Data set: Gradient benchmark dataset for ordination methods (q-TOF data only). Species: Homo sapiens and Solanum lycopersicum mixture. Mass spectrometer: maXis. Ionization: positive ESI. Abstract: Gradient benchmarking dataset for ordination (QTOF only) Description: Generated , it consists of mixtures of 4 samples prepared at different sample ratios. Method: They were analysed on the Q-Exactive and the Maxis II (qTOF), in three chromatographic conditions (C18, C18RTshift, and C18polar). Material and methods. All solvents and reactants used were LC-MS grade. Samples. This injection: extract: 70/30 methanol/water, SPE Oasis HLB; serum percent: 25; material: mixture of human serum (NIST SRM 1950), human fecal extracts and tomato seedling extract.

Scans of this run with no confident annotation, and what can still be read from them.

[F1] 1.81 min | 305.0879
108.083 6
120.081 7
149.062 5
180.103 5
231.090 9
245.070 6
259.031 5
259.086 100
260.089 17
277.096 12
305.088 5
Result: [M+H]+ of C18H12N2O3; a weak lead is O=C(O)c1cc2c([nH]c3ccccc32)c(-c2ccc(O)cc2)n1 or something close to it. Confidence 0.51.
Annotated peaks: 231.090: C16H11N2+; 245.070: C16H9N2O+; 259.086: C17H11N2O+; 277.096: C17H13N2O2+; 305.088: precursor
Candidates for C18H12N2O3 [M+H]+, with the chance of each: O=C(O)c1cc2c([nH]c3ccccc32)c(-c2ccc(O)cc2)n1 (28%); O=C(O)c1cc2c([nH]c3ccccc32)c(-c2cccc(O)c2)n1 (13%); 6-phenoxy-9H-pyrido[3,4-b]indole-3-carboxylic acid, O=C(O)c1cc2c(cn1)[nH]c1ccc(Oc3ccccc3)cc12 (5%); other (54%)

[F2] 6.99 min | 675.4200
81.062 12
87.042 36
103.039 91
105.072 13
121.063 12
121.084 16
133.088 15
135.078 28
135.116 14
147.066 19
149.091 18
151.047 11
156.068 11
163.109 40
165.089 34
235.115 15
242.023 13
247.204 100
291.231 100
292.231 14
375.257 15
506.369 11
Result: Best ion formula, uncertain: C37H59N2O9+. Confidence 0.52.
Annotated peaks: 103.039: C4H7O3+; 121.063: C3H9N2O3+; 135.078: C4H11N2O3+; 135.116: C10H15+; 147.066: C6H11O4+; 149.091: C5H13N2O3+; 163.109: C6H15N2O3+; 165.089: C10H13O2+; 235.115: C10H19O6+; 291.231: C19H31O2+; 506.369: C26H52NO8+

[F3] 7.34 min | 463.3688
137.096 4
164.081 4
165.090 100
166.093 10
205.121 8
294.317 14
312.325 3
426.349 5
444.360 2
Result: Best ion formula, uncertain: C31H47N2O+. Another ion of the same compound would help confirm this. Some main peaks are unassigned, so the spectrum may be mixed.

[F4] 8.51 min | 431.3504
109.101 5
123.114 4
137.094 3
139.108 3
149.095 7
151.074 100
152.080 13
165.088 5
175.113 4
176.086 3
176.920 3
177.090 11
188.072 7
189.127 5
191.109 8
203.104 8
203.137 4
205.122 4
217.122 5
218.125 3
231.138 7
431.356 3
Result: Ion C28H47O3+, likely [M+H]+ of C28H46O3; structure open. Confidence 0.81.
Annotated peaks: 109.101: C8H13+; 149.095: C10H13O+; 151.074: C9H11O2+; 177.090: C11H13O2+; 189.127: C13H17O+; 191.109: C12H15O2+; 217.122: C14H17O2+; 231.138: C15H19O2+; 431.356: precursor
Candidates for C28H46O3 [M+H]+, with the chance of each: Cc1c(O)cc2c(c1C)OC(C)(C(=O)CCC(C)CCCC(C)CCCC(C)C)CC2 (in silico) (8%); Cc1c(O)cc2c(c1C)OC(C)(CCCC(C)CCCC(C)CCCC(C)C)CC2=O (4%); other (88%)

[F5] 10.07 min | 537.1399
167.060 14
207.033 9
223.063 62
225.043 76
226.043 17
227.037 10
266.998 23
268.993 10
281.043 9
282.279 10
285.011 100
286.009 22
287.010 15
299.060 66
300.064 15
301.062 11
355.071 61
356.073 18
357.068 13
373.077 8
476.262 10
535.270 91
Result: Reads as siloxane background ion. Confidence 0.95.

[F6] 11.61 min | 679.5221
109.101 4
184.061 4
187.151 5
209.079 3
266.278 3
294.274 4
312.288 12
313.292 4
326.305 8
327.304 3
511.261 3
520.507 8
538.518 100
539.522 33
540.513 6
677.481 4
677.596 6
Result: Reads as inorganic or metal-containing ion. Confidence 0.80.

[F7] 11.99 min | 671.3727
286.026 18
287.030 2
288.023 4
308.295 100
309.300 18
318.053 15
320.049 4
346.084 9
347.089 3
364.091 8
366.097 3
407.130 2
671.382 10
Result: Best ion formula, uncertain: C38H56ClN2O6+. Confidence 0.57.
Annotated peaks: 308.295: C20H38NO+; 671.382: precursor
Candidates for C38H55ClN2O6 [M+H]+, with the chance of each: CCCCCCCCC=CCCCCCCCC(=O)NCCOCc1nc(C)c(C(=O)OC)c(-c2ccccc2Cl)c1C(=O)OCC (in silico) (21%); other (79%)

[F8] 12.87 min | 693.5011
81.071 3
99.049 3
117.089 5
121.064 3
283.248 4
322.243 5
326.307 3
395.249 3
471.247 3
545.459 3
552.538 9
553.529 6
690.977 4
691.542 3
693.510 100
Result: Best ion formula, uncertain: C42H70NaO6+. Another ion of the same compound would help confirm this.

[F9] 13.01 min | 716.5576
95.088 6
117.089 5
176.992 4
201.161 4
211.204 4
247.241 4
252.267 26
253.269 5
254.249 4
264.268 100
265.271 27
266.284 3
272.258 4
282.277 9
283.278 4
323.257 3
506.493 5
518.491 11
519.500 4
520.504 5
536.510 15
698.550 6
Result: Tentatively the lipid HexCer 34:1;O3 (C40H77NO9, [M+H]+). Confidence 0.52.
Annotated peaks: 247.241: C18H31+; 252.267: C17H34N+; 264.268: C18H34N+; 272.258: C16H34NO2+; 282.277: C18H36NO+; 506.493: C33H64NO2+; 518.491: C34H64NO2+; 520.504: C34H66NO2+; 536.510: C34H66NO3+; 698.550: C40H76NO8+

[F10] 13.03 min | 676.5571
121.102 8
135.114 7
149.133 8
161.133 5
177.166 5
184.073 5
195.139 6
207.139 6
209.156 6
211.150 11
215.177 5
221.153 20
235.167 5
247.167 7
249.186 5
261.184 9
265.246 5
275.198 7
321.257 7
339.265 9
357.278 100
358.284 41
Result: Best ion formula, uncertain: C42H75O6+. What was isolated is the M+1 isotope of that ion. Confidence 0.60.

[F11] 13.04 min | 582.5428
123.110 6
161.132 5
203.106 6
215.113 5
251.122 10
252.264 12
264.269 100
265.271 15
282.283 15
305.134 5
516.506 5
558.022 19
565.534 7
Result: Tentatively the lipid Cer 36:1;O3 (C36H71NO4, [M+H]+). Confidence 0.54.
Annotated peaks: 161.132: C12H17+; 264.269: C18H34N+

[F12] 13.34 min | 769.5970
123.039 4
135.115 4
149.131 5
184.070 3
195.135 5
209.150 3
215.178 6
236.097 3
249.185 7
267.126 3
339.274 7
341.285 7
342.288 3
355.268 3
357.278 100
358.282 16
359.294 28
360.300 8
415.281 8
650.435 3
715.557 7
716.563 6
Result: Best ion formula, uncertain: C48H81O7+. Another ion of the same compound would help confirm this. Confidence 0.58.
Annotated peaks: 135.115: C10H15+; 149.131: C11H17+; 215.178: C16H23+; 249.185: C16H25O2+; 341.285: C24H37O+; 357.278: C24H37O2+; 359.294: C24H39O2+; 415.281: C26H39O4+; 715.557: C44H75O7+

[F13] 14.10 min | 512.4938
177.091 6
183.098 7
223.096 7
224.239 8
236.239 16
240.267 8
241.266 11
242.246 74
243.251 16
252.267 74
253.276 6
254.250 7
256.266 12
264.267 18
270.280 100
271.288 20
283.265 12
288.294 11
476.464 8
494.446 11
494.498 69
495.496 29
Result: Likely the lipid Cer 32:1;O2 (C32H63NO3, [M+H]+). What was isolated is the M+2 isotope of that ion. Confidence 0.74.
